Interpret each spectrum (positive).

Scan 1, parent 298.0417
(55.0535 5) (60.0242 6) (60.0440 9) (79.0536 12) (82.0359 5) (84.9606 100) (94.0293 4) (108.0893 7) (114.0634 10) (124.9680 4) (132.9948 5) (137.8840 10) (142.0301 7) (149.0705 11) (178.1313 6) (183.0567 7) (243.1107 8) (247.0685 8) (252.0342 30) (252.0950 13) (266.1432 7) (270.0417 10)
Small ions: 79.0536 C6H7+, 60.0440 C2H6NO+. No formula scored well. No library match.

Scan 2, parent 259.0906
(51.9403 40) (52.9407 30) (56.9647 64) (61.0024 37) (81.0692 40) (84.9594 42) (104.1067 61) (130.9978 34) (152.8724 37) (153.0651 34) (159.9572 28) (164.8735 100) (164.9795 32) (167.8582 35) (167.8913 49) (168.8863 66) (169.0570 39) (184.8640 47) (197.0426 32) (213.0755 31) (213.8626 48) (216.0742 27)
Small ions: 104.1067 C5H14NO+, 81.0692 C6H9+. Commonly read as 104.1067 (choline), though other structures fit. No formula scored well. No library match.

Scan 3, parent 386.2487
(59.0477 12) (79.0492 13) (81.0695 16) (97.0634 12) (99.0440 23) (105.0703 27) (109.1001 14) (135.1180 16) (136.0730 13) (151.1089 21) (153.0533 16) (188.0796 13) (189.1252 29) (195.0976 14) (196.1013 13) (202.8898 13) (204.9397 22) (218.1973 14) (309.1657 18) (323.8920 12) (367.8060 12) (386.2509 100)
Small ions: 105.0703 C8H9+, 99.0440 C5H7O2+, 81.0695 C6H9+. No formula scored well. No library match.

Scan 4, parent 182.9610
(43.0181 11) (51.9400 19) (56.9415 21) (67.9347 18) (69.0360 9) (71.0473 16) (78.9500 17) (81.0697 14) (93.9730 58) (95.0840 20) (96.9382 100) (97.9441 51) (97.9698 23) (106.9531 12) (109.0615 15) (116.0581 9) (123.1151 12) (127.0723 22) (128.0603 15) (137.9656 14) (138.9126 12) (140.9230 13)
Small ions: 43.0181 C2H3O+. No formula scored well. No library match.

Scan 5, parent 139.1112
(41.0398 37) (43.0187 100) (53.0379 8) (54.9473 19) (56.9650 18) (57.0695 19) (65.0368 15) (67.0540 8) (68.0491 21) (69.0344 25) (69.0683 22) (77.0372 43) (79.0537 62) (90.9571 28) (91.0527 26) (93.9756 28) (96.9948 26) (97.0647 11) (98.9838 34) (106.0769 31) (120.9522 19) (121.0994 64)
The ion is C9H15O+.

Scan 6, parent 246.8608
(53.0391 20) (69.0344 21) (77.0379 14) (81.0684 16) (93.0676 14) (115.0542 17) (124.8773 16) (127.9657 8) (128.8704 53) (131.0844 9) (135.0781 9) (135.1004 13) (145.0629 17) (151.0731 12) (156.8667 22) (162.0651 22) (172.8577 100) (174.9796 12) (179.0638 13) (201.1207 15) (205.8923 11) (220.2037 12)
No formula scored well. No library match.

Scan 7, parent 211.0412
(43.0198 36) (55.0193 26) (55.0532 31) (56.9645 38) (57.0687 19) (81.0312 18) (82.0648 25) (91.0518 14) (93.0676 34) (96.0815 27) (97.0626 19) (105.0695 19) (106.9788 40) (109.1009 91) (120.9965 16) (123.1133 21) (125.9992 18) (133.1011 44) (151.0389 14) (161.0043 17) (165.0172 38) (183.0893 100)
Small ions: 105.0695 C8H9+. No formula scored well. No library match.

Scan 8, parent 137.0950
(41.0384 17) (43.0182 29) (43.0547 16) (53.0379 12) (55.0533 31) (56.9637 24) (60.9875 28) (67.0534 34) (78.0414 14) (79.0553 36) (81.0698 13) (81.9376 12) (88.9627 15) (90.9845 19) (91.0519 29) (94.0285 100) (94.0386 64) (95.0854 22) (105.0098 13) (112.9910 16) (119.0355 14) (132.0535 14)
Best ion formula, uncertain: C9H13O+. This spectrum alone may not be enough to confirm it. Some main peaks are unassigned, so the spectrum may be mixed.

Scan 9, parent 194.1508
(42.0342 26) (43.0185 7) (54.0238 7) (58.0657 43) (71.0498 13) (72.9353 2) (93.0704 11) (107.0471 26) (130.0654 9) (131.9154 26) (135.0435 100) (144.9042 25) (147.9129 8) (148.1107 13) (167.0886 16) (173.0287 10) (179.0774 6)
Small ions: 71.0498 C4H7O+, 58.0657 C3H8N+, 43.0185 C2H3O+, 42.0342 C2H4N+. No formula scored well. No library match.

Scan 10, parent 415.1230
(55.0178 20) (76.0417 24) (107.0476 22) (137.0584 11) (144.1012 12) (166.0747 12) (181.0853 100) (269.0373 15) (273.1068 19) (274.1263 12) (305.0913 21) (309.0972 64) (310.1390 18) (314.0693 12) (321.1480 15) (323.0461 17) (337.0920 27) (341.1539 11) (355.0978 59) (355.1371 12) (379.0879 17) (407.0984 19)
Small ions: 55.0178 C3H3O+. No formula scored well. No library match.

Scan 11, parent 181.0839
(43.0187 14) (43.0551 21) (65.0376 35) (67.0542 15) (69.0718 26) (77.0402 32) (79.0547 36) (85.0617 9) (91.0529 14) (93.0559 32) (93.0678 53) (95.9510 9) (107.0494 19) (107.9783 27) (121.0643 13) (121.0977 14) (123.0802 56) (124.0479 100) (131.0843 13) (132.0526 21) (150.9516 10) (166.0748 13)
Losses from the precursor: C2H4O2 to 121.0643. Small ions: 107.0494 C7H7O+, 67.0542 C5H7+. No formula scored well. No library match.

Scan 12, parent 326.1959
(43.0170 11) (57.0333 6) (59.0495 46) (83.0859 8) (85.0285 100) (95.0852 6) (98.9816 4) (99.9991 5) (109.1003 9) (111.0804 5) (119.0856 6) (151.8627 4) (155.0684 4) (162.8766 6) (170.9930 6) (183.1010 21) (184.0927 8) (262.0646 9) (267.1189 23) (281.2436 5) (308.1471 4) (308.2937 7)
Best ion formula, uncertain: C17H28NO5+. (p = 0.79).
Peak formulas, by exact mass: 183.1010 C10H15O3+ (loss of C7H13NO2); 119.0856 C9H11+; 111.0804 C7H11O+; 109.1003 C8H13+; 95.0852 C7H11+; 85.0285 C4H5O2+; 83.0859 C6H11+; 59.0495 C3H7O+; 57.0333 C3H5O+; 43.0170 C2H3O+

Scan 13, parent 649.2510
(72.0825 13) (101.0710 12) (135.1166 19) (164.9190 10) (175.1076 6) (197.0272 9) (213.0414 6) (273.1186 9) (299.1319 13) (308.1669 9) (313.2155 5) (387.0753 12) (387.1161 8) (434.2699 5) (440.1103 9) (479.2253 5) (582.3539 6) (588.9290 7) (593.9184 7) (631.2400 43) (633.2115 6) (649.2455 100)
Losses from the precursor: H2O to 631.2400. Small ions: 135.1166 C10H15+, 101.0710 C4H9N2O+. No formula scored well. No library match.

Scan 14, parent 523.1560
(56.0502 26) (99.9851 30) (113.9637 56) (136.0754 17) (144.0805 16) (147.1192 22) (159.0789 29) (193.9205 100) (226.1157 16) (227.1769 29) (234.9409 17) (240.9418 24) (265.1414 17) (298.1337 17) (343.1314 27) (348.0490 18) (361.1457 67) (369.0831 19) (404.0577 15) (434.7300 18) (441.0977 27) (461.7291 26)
Small ions: 144.0805 C10H10N+, 56.0502 C3H6N+. No formula scored well. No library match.

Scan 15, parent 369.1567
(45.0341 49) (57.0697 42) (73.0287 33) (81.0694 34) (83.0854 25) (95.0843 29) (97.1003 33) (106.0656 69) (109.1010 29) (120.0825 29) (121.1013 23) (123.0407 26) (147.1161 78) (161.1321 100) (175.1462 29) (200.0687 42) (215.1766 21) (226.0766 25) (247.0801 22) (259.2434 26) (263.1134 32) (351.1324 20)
Small ions: 161.1321 C12H17+, 147.1161 C11H15+, 121.1013 C9H13+, 109.1010 C8H13+, 106.0656 C7H8N+, 97.1003 C7H13+, 83.0854 C6H11+, 81.0694 C6H9+, 73.0287 C3H5O2+, 57.0697 C4H9+, 45.0341 C2H5O+. No formula scored well. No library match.

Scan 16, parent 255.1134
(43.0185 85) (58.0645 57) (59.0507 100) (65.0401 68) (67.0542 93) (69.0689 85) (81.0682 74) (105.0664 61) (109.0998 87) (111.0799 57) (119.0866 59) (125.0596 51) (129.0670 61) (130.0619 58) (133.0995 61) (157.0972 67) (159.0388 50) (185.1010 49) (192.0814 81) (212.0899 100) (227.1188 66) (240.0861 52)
Losses from the precursor: CO to 227.1188. Small ions: 125.0596 C7H9O2+, 67.0542 C5H7+, 58.0645 C3H8N+, 43.0185 C2H3O+. No formula scored well. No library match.

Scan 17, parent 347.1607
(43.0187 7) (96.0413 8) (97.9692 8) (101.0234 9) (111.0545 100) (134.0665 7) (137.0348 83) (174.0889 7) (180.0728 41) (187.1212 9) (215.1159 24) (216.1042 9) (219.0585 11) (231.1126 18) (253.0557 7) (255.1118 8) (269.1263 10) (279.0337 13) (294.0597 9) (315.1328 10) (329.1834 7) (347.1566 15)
Small ions: 111.0545 C5H7N2O+, 101.0234 C4H5O3+. No formula scored well. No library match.

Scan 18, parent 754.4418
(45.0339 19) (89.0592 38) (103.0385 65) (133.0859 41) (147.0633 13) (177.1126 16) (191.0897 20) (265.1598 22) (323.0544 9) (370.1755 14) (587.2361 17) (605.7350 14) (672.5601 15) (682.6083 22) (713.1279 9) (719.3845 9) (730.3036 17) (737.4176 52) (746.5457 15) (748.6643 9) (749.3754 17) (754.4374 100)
Losses from the precursor: NH3 to 737.4176. Small ions: 133.0859 C6H13O3+, 103.0385 C4H7O3+, 89.0592 C4H9O2+, 45.0339 C2H5O+. Commonly read as 133.0859 (polyethylene glycol unit), 89.0592 (polyethylene glycol unit), though other structures fit. No formula scored well. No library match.

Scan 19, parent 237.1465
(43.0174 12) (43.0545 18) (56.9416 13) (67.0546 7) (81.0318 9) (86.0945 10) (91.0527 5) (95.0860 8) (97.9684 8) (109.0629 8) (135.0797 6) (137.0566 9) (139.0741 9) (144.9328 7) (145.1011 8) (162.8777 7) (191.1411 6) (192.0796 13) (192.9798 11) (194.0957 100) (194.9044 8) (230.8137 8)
Best ion formula, uncertain: C14H21O3+. This spectrum alone may not be enough to confirm it. Some main peaks are unassigned, so the spectrum may be mixed.

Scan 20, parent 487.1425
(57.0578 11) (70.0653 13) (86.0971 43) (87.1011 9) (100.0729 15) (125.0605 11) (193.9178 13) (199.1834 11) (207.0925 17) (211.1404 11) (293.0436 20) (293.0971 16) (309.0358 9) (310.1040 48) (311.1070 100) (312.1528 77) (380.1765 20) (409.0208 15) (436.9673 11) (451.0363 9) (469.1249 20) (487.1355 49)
Small ions: 86.0971 C5H12N+, 70.0653 C4H8N+. Commonly read as 86.0971 (leucine or isoleucine immonium), though other structures fit. No formula scored well. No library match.

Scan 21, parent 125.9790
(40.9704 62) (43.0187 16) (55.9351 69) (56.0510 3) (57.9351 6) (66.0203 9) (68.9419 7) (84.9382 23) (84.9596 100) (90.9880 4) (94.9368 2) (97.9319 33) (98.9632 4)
Reads as inorganic or metal-containing ion. (p = 0.80).

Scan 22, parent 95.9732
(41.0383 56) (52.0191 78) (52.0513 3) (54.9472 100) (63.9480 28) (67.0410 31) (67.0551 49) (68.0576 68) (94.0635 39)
Losses from the precursor: CH4O to 63.9480. No formula scored well. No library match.

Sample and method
Source: Homo sapiens
Instrument: 6545 Q-TOF LC/MS
Dataset: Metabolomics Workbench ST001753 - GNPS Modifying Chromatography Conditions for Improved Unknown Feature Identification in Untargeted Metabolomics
